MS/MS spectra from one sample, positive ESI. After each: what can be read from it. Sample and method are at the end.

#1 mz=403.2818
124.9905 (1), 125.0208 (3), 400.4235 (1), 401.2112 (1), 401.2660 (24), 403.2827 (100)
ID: Best ion formula, uncertain: C23H40NaO4+. A better scan would help confirm this. Retention time: 7.6 min.

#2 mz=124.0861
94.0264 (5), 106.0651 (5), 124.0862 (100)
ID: The ion is C6H10N3+. A better scan would help confirm this. Retention time: 7.8 min.

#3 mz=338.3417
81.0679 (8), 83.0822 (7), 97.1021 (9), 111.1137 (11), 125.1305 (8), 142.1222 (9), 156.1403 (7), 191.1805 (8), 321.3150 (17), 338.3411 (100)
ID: Tentatively the lipid FA 22:1 amide (C22H43NO, [M+H]+). Retention time: 7.9 min.

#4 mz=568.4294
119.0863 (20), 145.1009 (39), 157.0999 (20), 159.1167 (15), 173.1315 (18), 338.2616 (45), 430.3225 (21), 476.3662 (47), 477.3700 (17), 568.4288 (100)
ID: Small ions: 173.1315 C13H17+, 159.1167 C12H15+, 157.0999 C12H13+, 145.1009 C11H13+. Retention time: 7.8 min.

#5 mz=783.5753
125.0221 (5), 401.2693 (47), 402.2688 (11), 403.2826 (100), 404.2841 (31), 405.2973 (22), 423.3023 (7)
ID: Best ion formula, uncertain: C46H80NaO8+. Confidence 0.60. Retention time: 7.4 min.
Fragment ions: 125.0221 C6H5O3+; 403.2826 C25H39O4+

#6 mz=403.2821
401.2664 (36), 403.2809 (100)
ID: Best ion formula, uncertain: C23H40NaO4+. A better scan would help confirm this. Retention time: 7.3 min.

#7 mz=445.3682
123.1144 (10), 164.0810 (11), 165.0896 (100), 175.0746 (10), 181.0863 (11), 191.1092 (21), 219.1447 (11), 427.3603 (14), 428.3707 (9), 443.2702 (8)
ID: Best ion formula, uncertain: C29H49O3+. Likely class: Prenol lipids. Confidence 0.85. Retention time: 7.6 min.
Fragment ions: 165.0896 C10H13O2+; 175.0746 C11H11O2+

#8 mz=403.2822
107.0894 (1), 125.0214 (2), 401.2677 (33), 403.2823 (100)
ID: Best ion formula, uncertain: C23H40NaO4+. A better scan would help confirm this. Retention time: 7.6 min.

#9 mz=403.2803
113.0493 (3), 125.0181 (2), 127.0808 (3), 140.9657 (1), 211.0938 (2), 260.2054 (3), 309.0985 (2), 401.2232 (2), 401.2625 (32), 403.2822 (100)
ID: Best ion formula, uncertain: C23H40NaO4+. A better scan would help confirm this. Retention time: 7.7 min.

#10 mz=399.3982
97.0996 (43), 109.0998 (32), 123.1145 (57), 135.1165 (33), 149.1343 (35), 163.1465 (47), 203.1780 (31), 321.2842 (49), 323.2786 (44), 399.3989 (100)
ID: The ion is C29H51+. A better scan would help confirm this. Much of the strong signal is not assigned to this ion. Retention time: 7.4 min.

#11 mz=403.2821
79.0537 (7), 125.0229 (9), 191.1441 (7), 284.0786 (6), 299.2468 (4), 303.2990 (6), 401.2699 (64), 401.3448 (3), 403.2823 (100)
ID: Best ion formula, uncertain: C23H40NaO4+. A better scan would help confirm this. Retention time: 7.7 min.

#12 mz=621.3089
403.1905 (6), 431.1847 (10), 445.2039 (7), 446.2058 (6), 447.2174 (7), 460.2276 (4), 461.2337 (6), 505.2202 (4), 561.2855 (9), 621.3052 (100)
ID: Best ion formula, uncertain: C37H41N4O5+. A better scan would help confirm this. Confidence 0.74. Retention time: 7.8 min.
Chance of each structure for C37H40N4O5 [M+H]+: C=Cc1c(C)c2cc3nc(c4c5[nH]c(cc6nc(cc1[nH]2)C(C)=C6CC)c(C)c5C(=C)C4(O)C(=O)OC)C(CCC(=O)OCC)C3 0.24; not listed 0.76
Fragment ions: 445.2039 C31H27NO2+•; 446.2058 C26H28N3O4+; 460.2276 C32H30NO2+; 461.2337 C30H29N4O+; 505.2202 C31H29N4O3+; 561.2855 C35H37N4O3+ (loss of C2H4O2); 621.3052 C37H41N4O5+ precursor

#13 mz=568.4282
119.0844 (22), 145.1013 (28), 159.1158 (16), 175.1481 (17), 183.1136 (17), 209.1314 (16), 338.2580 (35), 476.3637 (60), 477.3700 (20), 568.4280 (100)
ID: Small ions: 159.1158 C12H15+, 145.1013 C11H13+, 119.0844 C9H11+. Retention time: 7.8 min.

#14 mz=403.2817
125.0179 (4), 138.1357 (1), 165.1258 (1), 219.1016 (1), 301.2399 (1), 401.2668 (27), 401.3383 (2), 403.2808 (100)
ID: Best ion formula, uncertain: C23H40NaO4+. A better scan would help confirm this. Retention time: 7.6 min.

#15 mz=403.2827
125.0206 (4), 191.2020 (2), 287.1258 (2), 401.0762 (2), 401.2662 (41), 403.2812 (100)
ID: Best ion formula, uncertain: C23H40NaO4+. A better scan would help confirm this. Retention time: 7.5 min.

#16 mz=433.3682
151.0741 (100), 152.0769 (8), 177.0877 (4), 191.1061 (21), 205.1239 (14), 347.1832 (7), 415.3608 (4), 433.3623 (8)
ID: Candidate ion formulas, none certain: C28H49O3+ (score 0.87, explains 34%). Top candidate: [M+H]+ of C28H48O3. Assuming C28H49O3+: main product ions: 191.1061 C12H15O2+, 151.0741 C9H11O2+. Retention time: 7.3 min.

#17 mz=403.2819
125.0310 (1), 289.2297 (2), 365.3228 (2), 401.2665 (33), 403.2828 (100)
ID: Best ion formula, uncertain: C23H40NaO4+. A better scan would help confirm this. Retention time: 7.4 min.

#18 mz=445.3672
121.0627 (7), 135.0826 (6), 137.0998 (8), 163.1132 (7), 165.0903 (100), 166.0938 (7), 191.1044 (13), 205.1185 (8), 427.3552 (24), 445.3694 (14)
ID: C29H49O3+; most likely C29H48O3 as [M+H]+. No structure assigned. Likely class: Prenol lipids. Confidence 0.81. Retention time: 7.6 min.
Fragment ions: 165.0903 C10H13O2+; 427.3552 C29H47O2+ (loss of H2O); 445.3694 C29H49O3+ precursor

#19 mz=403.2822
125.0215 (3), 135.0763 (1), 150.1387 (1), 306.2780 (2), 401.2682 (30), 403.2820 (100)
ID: Best ion formula, uncertain: C23H40NaO4+. A better scan would help confirm this. Retention time: 7.4 min.

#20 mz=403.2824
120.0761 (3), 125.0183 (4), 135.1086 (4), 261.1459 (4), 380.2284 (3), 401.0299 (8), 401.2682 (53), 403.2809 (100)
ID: Best ion formula, uncertain: C23H40NaO4+. A better scan would help confirm this. Retention time: 7.7 min.

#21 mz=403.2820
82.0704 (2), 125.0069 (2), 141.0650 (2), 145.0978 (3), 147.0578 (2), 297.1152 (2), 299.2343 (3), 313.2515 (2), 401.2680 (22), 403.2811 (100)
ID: Best ion formula, uncertain: C23H40NaO4+. A better scan would help confirm this. Retention time: 7.5 min.

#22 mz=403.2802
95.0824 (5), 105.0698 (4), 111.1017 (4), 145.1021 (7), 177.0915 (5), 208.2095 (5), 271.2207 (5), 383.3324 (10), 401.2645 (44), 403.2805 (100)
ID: Best ion formula, uncertain: C23H40NaO4+. A better scan would help confirm this. Retention time: 7.5 min.

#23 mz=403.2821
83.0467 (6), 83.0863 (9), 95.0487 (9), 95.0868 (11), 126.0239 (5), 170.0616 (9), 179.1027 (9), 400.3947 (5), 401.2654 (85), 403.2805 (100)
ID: Best ion formula, uncertain: C23H40NaO4+. A better scan would help confirm this. Retention time: 7.7 min.

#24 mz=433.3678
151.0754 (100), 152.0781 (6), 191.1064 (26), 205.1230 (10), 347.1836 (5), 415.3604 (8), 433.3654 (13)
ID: Candidate ion formulas, none certain: C28H49O3+ (score 0.94, explains 46%). Top candidate: [M+H]+ of C28H48O3. Assuming C28H49O3+: fragments: 191.1064 C12H15O2+, 151.0754 C9H11O2+. Retention time: 7.3 min.

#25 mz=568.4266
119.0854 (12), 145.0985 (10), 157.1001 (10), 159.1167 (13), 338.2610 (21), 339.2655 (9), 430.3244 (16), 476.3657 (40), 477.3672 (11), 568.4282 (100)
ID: Small ions: 159.1167 C12H15+, 157.1001 C12H13+, 119.0854 C9H11+. Retention time: 7.8 min.

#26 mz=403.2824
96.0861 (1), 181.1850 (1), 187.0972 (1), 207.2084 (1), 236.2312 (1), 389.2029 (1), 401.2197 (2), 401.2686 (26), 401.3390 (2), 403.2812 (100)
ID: Best ion formula, uncertain: C23H40NaO4+. A better scan would help confirm this. Retention time: 7.4 min.

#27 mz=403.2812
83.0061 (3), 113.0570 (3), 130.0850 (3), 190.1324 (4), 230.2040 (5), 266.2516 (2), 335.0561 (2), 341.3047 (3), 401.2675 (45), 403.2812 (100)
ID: Best ion formula, uncertain: C23H40NaO4+. A better scan would help confirm this. Retention time: 7.5 min.

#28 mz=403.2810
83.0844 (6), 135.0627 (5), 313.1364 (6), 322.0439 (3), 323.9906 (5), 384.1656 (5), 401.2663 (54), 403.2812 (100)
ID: Best ion formula, uncertain: C23H40NaO4+. A better scan would help confirm this. Retention time: 7.7 min.

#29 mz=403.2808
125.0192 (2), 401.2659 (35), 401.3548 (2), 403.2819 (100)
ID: Best ion formula, uncertain: C23H40NaO4+. A better scan would help confirm this. Retention time: 7.5 min.

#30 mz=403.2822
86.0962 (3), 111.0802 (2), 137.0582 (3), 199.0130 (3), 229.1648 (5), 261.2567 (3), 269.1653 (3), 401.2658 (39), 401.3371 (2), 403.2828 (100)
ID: Best ion formula, uncertain: C23H40NaO4+. A better scan would help confirm this. Retention time: 7.5 min.

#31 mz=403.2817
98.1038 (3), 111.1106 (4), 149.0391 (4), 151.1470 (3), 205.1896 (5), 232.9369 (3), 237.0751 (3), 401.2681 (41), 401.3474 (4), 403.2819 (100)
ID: Best ion formula, uncertain: C23H40NaO4+. A better scan would help confirm this. Retention time: 7.4 min.

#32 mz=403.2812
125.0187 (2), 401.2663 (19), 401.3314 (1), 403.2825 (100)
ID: C23H40NaO4+; most likely C23H40O4 as [M+Na]+. No structure assigned. Retention time: 7.6 min.

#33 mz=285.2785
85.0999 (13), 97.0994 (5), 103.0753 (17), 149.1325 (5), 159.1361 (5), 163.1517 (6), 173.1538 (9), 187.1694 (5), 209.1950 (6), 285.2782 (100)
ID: Tentatively the lipid FA 18:0 (C18H36O2, [M+H]+). Retention time: 7.6 min.

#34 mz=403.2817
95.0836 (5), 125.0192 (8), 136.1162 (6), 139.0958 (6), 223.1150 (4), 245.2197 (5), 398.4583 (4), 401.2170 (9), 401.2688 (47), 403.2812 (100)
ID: Best ion formula, uncertain: C23H40NaO4+. A better scan would help confirm this. Retention time: 7.3 min.

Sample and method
Organism or sample type: Homo sapiens
MS platform: maXis
Study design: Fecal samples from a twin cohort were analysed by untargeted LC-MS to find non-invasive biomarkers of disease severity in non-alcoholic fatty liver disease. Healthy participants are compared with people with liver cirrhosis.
Run details: material: feces; method: reverse phase C18, ESI positive, maXis II; clinical group: healthy; extract: methanol-water (1:1)
Data set: twin study
